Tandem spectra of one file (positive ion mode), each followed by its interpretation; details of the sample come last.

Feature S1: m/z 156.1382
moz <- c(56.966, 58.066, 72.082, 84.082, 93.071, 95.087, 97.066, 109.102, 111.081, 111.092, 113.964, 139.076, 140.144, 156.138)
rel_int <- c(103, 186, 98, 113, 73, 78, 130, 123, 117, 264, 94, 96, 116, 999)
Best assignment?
Ion formula C9H18NO+; adduct and structure open. Retention time: 1.2 min.
Peak formulas, by exact mass: 156.138 = precursor | 111.081 = C7H11O+ loss of C2H7N | 109.102 = C8H13+ loss of CH5NO | 97.066 = C6H9O+ loss of C3H9N | 95.087 = C7H11+ loss of C2H7NO | 93.071 = C7H9+ loss of C2H9NO

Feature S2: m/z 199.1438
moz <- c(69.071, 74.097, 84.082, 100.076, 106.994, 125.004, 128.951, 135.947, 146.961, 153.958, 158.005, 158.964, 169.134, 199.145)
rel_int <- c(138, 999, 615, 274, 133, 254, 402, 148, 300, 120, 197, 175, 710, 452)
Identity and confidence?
Tentative composition C10H19N2O2+. This ion alone may not settle the call. Retention time: 0.8 min.
Peak formulas, by exact mass: 199.145 = precursor | 169.134 = C9H17N2O+ loss of CH2O | 100.076 = C5H10NO+ loss of C5H9NO | 84.082 = C5H10N+ | 74.097 = C4H12N+ | 69.071 = C5H9+

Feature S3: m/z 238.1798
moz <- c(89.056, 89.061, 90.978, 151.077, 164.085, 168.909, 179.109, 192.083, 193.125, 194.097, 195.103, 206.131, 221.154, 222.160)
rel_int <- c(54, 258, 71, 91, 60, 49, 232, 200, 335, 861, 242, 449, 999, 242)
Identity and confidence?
Ion formula C14H24NO2+; adduct and structure open. Retention time: 0.6 min.

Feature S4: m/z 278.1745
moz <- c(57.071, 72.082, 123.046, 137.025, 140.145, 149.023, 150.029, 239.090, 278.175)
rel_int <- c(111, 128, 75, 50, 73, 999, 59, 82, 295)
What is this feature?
Tentative composition C16H24NO3+. Retention time: 3.3 min.
Peak formulas, by exact mass: 278.175 = precursor | 149.023 = C8H5O3+ | 140.145 = C9H18N+ | 137.025 = C7H5O3+ | 123.046 = C7H7O2+ | 72.082 = C4H10N+ | 57.071 = C4H9+

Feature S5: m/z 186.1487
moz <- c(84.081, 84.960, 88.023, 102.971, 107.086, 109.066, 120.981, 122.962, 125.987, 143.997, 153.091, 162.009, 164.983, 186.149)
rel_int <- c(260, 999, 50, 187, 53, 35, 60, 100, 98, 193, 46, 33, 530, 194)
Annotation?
Ion formula C10H20NO2+; adduct and structure open. Some main peaks are unassigned, so the spectrum may be mixed. Retention time: 1.4 min.

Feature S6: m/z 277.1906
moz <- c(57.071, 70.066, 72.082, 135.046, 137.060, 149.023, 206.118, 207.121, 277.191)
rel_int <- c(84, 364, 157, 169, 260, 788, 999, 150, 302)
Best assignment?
C16H25N2O2+; most likely C16H24N2O2 as [M+H]+. No structure assigned. Retention time: 0.7 min.
Peak formulas, by exact mass: 277.191 = precursor | 206.118 = C12H16NO2+ loss of C4H9N | 137.060 = C8H9O2+ | 135.046 = C8H7O2+ | 72.082 = C4H10N+ | 70.066 = C4H8N+ | 57.071 = C4H9+

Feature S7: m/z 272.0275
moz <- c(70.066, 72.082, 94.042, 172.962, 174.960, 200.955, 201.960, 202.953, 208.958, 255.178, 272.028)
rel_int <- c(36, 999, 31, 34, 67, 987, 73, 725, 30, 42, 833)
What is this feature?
Reads as inorganic or metal-containing ion. Retention time: 2.7 min.

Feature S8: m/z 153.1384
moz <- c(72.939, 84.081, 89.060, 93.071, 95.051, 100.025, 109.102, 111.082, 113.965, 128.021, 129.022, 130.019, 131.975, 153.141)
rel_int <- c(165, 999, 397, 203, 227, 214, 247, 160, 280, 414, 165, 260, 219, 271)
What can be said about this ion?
Tentative composition C9H17N2+. Some main peaks are unassigned, so the spectrum may be mixed. Retention time: 0.7 min.

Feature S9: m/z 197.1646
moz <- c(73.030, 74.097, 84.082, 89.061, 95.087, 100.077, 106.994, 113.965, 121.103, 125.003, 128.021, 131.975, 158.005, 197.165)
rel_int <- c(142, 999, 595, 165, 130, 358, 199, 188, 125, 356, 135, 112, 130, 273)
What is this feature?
Formula candidates: C11H21N2O+, score 0.32. Fragments with one fitting formula: 121.103 C9H13+, 100.077 C5H10NO+, 95.087 C7H11+, 84.082 C5H10N+, 74.097 C4H12N+. Possible markers: 84.082 (lysine or pipecolate immonium). Retention time: 0.8 min.

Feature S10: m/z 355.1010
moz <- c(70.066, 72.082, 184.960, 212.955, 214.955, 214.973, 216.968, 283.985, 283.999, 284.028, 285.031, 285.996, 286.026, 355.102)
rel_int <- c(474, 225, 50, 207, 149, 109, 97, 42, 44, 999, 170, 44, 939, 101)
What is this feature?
Fragments with one fitting formula: 72.082 C4H10N+, 70.066 C4H8N+. Possible markers: 70.066 (proline immonium). Retention time: 1.1 min.

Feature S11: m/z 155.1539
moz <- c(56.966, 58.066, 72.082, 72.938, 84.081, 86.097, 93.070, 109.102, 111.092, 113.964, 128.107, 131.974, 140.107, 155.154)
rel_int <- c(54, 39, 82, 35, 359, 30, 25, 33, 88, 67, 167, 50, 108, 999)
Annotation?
C9H19N2+; most likely C9H18N2 as [M+H]+. No structure assigned. This scan alone may not settle the call. Retention time: 0.7 min.
Peak formulas, by exact mass: 155.154 = precursor | 111.092 = C6H11N2+ loss of C3H8 | 109.102 = C8H13+ loss of CH6N2 | 86.097 = C5H12N+ loss of C4H7N | 84.081 = C5H10N+ loss of C4H9N | 72.082 = C4H10N+ loss of C5H9N | 58.066 = C3H8N+ loss of C6H11N

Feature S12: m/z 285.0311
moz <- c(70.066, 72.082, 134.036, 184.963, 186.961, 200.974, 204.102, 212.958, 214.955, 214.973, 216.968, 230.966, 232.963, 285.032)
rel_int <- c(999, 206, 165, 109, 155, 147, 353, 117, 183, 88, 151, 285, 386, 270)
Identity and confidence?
Neutral losses: C5H8 to 216.968. Fragments with one fitting formula: 72.082 C4H10N+, 70.066 C4H8N+. Possible markers: 70.066 (proline immonium). Retention time: 0.8 min.

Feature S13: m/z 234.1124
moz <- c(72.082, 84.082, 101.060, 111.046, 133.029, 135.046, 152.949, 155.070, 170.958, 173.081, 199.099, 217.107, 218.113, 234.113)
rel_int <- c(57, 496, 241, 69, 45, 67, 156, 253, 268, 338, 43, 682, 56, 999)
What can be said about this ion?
Fragments with one fitting formula: 111.046 C6H7O2+, 84.082 C5H10N+, 72.082 C4H10N+. Possible markers: 84.082 (lysine or pipecolate immonium). Retention time: 2.0 min.

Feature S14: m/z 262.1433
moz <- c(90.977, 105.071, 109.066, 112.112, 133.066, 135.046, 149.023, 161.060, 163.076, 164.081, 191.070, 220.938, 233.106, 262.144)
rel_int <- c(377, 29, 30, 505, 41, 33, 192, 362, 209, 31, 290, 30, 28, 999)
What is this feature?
[M+H]+ of C15H19NO3; best candidate, uncertain: MDPBP, CCC(C(=O)c1ccc2c(c1)OCO2)N1CCCC1. Retention time: 3.4 min.
Peak formulas, by exact mass: 262.144 = precursor | 191.070 = C11H11O3+ loss of C4H9N | 163.076 = C10H11O2+ loss of C5H9NO | 161.060 = C10H9O2+ | 149.023 = C8H5O3+ | 135.046 = C8H7O2+ | 133.066 = C9H9O+ | 112.112 = C7H14N+ | 109.066 = C7H9O+ | 105.071 = C8H9+
Candidates for C15H19NO3 [M+H]+, with the chance of each: MDPBP, CCC(C(=O)c1ccc2c(c1)OCO2)N1CCCC1: 0.54 | not listed: 0.46

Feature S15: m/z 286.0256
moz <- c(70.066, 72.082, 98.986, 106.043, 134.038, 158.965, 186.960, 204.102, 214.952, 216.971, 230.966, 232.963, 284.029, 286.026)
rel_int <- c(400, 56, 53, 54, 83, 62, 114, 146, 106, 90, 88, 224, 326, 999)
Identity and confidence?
Fragments with one fitting formula: 72.082 C4H10N+, 70.066 C4H8N+. Possible markers: 70.066 (proline immonium). Retention time: 0.8 min.

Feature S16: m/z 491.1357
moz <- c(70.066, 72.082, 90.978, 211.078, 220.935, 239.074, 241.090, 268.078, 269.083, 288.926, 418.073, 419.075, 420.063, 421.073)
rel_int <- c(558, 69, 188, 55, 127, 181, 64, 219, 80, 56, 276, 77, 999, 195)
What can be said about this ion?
Fragments with one fitting formula: 72.082 C4H10N+, 70.066 C4H8N+. Possible markers: 70.066 (proline immonium). Retention time: 4.8 min.

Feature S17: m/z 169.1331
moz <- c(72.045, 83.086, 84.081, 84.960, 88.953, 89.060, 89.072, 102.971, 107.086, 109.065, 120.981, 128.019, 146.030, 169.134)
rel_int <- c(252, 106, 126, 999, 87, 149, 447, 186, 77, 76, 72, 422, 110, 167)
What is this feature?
Tentative composition C9H17N2O+. This ion alone may not settle the call. Some main peaks are unassigned, so the spectrum may be mixed. Retention time: 0.8 min.

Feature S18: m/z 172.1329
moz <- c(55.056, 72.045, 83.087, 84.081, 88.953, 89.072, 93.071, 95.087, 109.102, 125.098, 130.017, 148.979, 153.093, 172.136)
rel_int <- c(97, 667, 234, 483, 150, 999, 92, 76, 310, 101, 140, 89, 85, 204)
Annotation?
Ion formula C9H18NO2+; adduct and structure open. Retention time: 1.1 min.
Peak formulas, by exact mass: 172.136 = precursor | 125.098 = C8H13O+ loss of CH5NO | 109.102 = C8H13+ loss of CH5NO2 | 95.087 = C7H11+ loss of C2H7NO2 | 93.071 = C7H9+ loss of C2H9NO2 | 84.081 = C5H10N+ loss of C4H8O2 | 83.087 = C6H11+ loss of C3H7NO2 | 72.045 = C3H6NO+ | 55.056 = C4H7+

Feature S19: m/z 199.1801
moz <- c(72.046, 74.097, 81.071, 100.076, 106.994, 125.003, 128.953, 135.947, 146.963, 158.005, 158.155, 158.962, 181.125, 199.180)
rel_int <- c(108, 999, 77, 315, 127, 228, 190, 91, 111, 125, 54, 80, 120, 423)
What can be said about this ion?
C11H23N2O+; most likely C11H22N2O as [M+H]+. No structure assigned. Likely class: Organic carbonic acids and derivatives. Retention time: 2.4 min.
Peak formulas, by exact mass: 199.180 = precursor | 158.155 = C9H20NO+ loss of C2H3N | 100.076 = C5H10NO+ loss of C6H13N | 81.071 = C6H9+ | 74.097 = C4H12N+ | 72.046 = C3H6NO+
Candidates for C11H22N2O [M+H]+, with the chance of each: 3-cyclohexyl-1,1-diethylurea, CCN(CC)C(=O)NC1CCCCC1: 0.36 | not listed: 0.64

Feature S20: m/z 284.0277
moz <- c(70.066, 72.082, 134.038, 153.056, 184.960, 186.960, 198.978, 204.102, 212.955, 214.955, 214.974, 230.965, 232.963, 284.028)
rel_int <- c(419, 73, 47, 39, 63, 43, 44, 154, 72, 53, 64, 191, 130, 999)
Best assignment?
Fragments with one fitting formula: 72.082 C4H10N+, 70.066 C4H8N+. Possible markers: 70.066 (proline immonium). Retention time: 0.8 min.

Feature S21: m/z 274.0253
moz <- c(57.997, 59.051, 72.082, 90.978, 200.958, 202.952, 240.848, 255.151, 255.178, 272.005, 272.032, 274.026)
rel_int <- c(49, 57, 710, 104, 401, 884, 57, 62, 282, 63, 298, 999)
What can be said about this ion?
Fragments with one fitting formula: 72.082 C4H10N+, 59.051 C3H7O+. Retention time: 2.5 min.

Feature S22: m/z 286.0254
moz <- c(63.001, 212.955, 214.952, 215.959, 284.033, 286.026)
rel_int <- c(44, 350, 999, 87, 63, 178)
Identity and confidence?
Reads as inorganic or metal-containing ion. Retention time: 3.3 min.

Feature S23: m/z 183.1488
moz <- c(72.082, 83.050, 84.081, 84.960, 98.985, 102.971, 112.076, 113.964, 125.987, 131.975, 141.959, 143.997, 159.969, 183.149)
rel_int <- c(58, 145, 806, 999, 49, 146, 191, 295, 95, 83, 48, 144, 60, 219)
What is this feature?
Tentative composition C10H19N2O+. Some main peaks are unassigned, so the spectrum may be mixed. Retention time: 0.7 min.

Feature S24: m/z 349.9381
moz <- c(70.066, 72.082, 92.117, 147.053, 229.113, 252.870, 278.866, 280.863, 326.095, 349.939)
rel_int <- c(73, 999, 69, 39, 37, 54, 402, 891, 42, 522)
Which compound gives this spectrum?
Fragments with one fitting formula: 72.082 C4H10N+, 70.066 C4H8N+. Retention time: 4.2 min.

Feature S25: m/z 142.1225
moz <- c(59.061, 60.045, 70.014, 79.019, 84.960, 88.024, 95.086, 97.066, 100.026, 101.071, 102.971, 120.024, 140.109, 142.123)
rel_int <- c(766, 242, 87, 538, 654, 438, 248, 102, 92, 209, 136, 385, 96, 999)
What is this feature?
C8H16NO+; most likely C8H15NO as [M+H]+. No structure assigned. Some main peaks are unassigned, so the spectrum may be mixed. Retention time: 0.9 min.

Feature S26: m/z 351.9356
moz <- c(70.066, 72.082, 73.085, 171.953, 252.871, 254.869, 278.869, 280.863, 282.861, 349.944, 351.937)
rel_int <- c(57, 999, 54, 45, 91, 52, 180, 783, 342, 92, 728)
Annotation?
Fragments with one fitting formula: 72.082 C4H10N+, 70.066 C4H8N+. Retention time: 4.2 min.

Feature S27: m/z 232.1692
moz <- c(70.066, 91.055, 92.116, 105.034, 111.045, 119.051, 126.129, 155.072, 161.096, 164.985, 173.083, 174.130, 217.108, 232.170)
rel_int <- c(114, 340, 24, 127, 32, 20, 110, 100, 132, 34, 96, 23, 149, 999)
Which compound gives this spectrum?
Tentatively alpha-pyrrolidinopentiophenone, CCCC(C(=O)c1ccccc1)N1CCCC1 or a related isomer (C15H21NO, [M+H]+). Likely class: Organooxygen compounds. Retention time: 4.4 min.
Peak formulas, by exact mass: 232.170 = precursor | 174.130 = C12H16N+ loss of C3H6O | 161.096 = C11H13O+ loss of C4H9N | 126.129 = C8H16N+ | 119.051 = C8H7O+ | 105.034 = C7H5O+ | 91.055 = C7H7+ | 70.066 = C4H8N+
Candidates for C15H21NO [M+H]+, with the chance of each: alpha-pyrrolidinopentiophenone, CCCC(C(=O)c1ccccc1)N1CCCC1: 0.40 | not listed: 0.60

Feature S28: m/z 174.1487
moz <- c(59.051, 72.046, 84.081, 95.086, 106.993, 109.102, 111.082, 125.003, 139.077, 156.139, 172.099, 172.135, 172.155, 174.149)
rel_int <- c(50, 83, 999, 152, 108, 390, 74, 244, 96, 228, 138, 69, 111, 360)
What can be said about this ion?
C9H20NO2+; most likely C9H19NO2 as [M+H]+. No structure assigned. Retention time: 1.1 min.
Peak formulas, by exact mass: 174.149 = precursor | 156.139 = C9H18NO+ loss of H2O | 111.082 = C7H11O+ loss of C2H9NO | 109.102 = C8H13+ loss of CH7NO2 | 95.086 = C7H11+ loss of C2H9NO2 | 84.081 = C5H10N+ loss of C4H10O2 | 72.046 = C3H6NO+ | 59.051 = C3H7O+

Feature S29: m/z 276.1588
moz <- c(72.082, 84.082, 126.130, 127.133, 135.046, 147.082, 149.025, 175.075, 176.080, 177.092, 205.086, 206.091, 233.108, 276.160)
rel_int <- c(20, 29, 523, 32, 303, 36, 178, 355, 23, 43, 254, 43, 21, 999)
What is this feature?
Tentatively Methylenedioxypyrovalerone, CCCC(C(=O)c1ccc2c(c1)OCO2)N1CCCC1 or a related isomer (C16H21NO3, [M+H]+). Likely class: Benzodioxoles. Retention time: 4.6 min.
Peak formulas, by exact mass: 276.160 = precursor | 205.086 = C12H13O3+ loss of C4H9N | 177.092 = C11H13O2+ loss of C5H9NO | 175.075 = C11H11O2+ | 147.082 = C10H11O+ | 135.046 = C8H7O2+ | 126.130 = C8H16N+ | 84.082 = C5H10N+
Candidates for C16H21NO3 [M+H]+, with the chance of each: Methylenedioxypyrovalerone, CCCC(C(=O)c1ccc2c(c1)OCO2)N1CCCC1: 0.41 | not listed: 0.59

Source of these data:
Study organism: Law enforcement seizures, Powder
Run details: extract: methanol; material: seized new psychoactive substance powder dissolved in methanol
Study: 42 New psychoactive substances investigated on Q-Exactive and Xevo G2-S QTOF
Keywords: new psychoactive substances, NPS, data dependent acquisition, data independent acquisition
